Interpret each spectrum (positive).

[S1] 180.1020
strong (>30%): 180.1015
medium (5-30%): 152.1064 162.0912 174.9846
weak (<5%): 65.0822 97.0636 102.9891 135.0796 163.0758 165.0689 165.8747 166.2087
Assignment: Likely formula C10H13NO2 ([M+H]+, ion C10H14NO2+). (p = 0.74). RT 0.6 min.
Annotated peaks: 180.1015 precursor | 163.0758 C10H11O2+ | 162.0912 C10H12NO+ | 152.1064 C9H14NO+ | 135.0796 C9H11O+ | 97.0636 C6H9O+

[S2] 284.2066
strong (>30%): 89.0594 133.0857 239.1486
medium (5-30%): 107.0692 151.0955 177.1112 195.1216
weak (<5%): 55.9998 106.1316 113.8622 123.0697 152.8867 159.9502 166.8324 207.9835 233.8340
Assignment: [M+NH4]+ of C12H26O6; best candidate, uncertain: 3,6,9,12,15-Pentaoxaheptadecan-1-ol, CCOCCOCCOCCOCCOCCO. Class: Organooxygen compounds. (p = 0.54). RT 3.1 min.
Annotated peaks: 239.1486 C10H23O6+ | 195.1216 C8H19O5+ | 151.0955 C6H15O4+ | 133.0857 C6H13O3+ | 107.0692 C4H11O3+ | 89.0594 C4H9O2+
Chance of each structure for C12H26O6 [M+NH4]+: 54% 3,6,9,12,15-Pentaoxaheptadecan-1-ol, CCOCCOCCOCCOCCOCCO | 46% something else

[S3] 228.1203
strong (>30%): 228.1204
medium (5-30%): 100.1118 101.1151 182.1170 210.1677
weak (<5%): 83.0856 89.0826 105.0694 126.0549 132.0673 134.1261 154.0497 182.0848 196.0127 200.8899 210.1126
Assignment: Low-mass fragments fit 154.0497 C7H8NO3+, 100.1118 C6H14N+, 83.0856 C6H11+. RT 3.6 min.

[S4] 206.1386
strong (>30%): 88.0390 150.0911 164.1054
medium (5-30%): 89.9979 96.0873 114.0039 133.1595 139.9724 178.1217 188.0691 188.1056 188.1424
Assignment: Best ion formula, uncertain: C9H20NO4+. RT 3.8 min.

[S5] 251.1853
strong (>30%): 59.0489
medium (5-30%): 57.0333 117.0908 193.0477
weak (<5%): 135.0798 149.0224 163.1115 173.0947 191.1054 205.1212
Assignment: [M+H]+ of C12H26O5; best candidate, uncertain: Tetrapropylene glycol, CC(O)COC(C)COC(C)COC(C)CO. Class: Organooxygen compounds. (p = 0.51). RT 4.6 min.
Annotated peaks: 117.0908 C6H13O2+ | 59.0489 C3H7O+ | 57.0333 C3H5O+
Chance of each structure for C12H26O5 [M+H]+: 51% Tetrapropylene glycol, CC(O)COC(C)COC(C)COC(C)CO | 7% CC(O)COCC(C)OC(C)COCC(C)O | 6% 1-[2-[2-(2-hydroxypropoxy)propoxy]propoxy]propan-2-ol, CC(O)COCC(C)OCC(C)OCC(C)O | 4% 3-[3-[3-(3-hydroxypropoxy)propoxy]propoxy]propan-1-ol, OCCCOCCCOCCCOCCCO | 32% something else

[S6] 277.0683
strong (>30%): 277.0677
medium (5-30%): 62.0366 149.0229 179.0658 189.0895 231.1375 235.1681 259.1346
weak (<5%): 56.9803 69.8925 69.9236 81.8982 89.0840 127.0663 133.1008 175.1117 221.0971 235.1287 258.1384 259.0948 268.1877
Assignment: Best ion formula, uncertain: C12H14NaO6+. Another ion of the same compound would help confirm this. RT 4.8 min.

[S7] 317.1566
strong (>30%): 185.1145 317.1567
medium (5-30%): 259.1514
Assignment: Likely formula C13H26O7 ([M+Na]+, ion C13H26NaO7+). (p = 0.79). RT 8.9 min.
Annotated peaks: 317.1567 precursor | 259.1514 C11H24NaO5+ | 185.1145 C8H18NaO3+

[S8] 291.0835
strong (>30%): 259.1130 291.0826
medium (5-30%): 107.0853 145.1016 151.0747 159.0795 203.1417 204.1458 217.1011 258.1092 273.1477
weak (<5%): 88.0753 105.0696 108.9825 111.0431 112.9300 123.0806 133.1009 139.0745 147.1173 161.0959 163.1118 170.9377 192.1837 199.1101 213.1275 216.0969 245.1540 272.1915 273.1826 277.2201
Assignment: Composition C13H16NaO6+; not identified further. Another ion of the same compound would help confirm this. RT 9.0 min.

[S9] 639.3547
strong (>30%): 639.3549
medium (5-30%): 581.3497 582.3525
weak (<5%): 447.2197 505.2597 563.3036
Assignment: Unassigned. RT 10.2 min.

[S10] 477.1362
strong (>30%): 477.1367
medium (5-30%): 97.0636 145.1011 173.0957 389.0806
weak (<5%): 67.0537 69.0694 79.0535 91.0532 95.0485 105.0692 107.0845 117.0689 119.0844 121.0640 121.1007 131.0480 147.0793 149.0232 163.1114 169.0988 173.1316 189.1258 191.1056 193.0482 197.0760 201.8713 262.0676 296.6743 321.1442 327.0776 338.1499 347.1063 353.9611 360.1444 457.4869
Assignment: Best ion formula, uncertain: C21H26NaO11+. (p = 0.60). RT 11.5 min.
Annotated peaks: 477.1367 precursor | 262.0676 C10H14O8+• | 191.1056 C12H15O2+ | 173.1316 C13H17+ | 173.0957 C12H13O+ | 163.1114 C11H15O+ | 149.0232 C8H5O3+ | 147.0793 C10H11O+ | 145.1011 C11H13+ | 131.0480 C9H7O+ | 121.1007 C9H13+ | 121.0640 C8H9O+ | 119.0844 C9H11+ | 117.0689 C9H9+ | 107.0845 C8H11+ | 105.0692 C8H9+ | 97.0636 C6H9O+ | 95.0485 C6H7O+ | 91.0532 C7H7+ | 79.0535 C6H7+ | 69.0694 C5H9+ | 67.0537 C5H7+

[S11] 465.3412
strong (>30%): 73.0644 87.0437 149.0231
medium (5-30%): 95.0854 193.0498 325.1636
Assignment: Low-mass fragments fit 95.0854 C7H11+, 87.0437 C4H7O2+, 73.0644 C4H9O+. RT 13.8 min.

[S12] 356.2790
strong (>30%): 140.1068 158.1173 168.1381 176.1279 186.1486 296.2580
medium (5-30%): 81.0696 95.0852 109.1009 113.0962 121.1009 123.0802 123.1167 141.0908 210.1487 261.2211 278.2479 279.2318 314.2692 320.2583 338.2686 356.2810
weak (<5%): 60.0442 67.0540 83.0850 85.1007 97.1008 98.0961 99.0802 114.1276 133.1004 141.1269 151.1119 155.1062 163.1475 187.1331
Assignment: Composition C20H38NO4+; not identified further. This scan alone may not settle the call. (p = 0.96). RT 17.5 min.
Annotated peaks: 356.2810 precursor | 338.2686 C20H36NO3+ | 320.2583 C20H34NO2+ | 314.2692 C18H36NO3+ | 296.2580 C18H34NO2+ | 279.2318 C18H31O2+ | 278.2479 C18H32NO+ | 261.2211 C18H29O+ | 210.1487 C12H20NO2+ | 187.1331 C10H19O3+ | 186.1486 C10H20NO2+ | 176.1279 C8H18NO3+ | 168.1381 C10H18NO+ | 158.1173 C8H16NO2+ | 141.0908 C8H13O2+ | 140.1068 C8H14NO+ | 123.1167 C9H15+ | 123.0802 C8H11O+ | 121.1009 C9H13+ | 114.1276 C7H16N+ | 113.0962 C7H13O+ | 109.1009 C8H13+ | 99.0802 C6H11O+ | 95.0852 C7H11+ | 85.1007 C6H13+ | 81.0696 C6H9+ | 67.0540 C5H7+

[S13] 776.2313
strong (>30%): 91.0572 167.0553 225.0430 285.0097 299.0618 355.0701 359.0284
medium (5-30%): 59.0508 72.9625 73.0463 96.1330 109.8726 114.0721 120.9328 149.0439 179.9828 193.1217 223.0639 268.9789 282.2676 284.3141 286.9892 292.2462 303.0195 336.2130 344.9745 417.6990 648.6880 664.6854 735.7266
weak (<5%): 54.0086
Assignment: Likely siloxane background ion. (p = 0.95). RT 20.5 min.

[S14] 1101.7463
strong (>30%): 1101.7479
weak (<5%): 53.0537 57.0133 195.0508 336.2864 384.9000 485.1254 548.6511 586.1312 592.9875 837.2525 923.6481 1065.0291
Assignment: Best ion formula, uncertain: C54H110NaO20+. Another ion of the same compound would help confirm this. RT 21.3 min.

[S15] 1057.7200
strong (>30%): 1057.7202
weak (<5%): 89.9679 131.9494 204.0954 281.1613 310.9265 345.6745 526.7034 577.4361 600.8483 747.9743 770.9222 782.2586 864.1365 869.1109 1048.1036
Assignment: Best ion formula, uncertain: C52H106NaO19+. Another ion of the same compound would help confirm this. RT 21.3 min.

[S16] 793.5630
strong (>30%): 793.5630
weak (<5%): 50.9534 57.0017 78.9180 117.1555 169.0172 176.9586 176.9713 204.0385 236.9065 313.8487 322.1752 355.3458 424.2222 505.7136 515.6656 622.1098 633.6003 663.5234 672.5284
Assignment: Composition C40H82NaO13+; not identified further. Another ion of the same compound would help confirm this. RT 21.5 min.

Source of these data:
Source given for the study: environmental samples
Mass spectrometer: Q Exactive
Preparation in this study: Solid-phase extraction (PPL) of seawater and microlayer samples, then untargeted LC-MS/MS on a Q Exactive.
Material: filter
Setting: seaspray mesocosm
Extract: solid-phase extraction (PPL)
Project: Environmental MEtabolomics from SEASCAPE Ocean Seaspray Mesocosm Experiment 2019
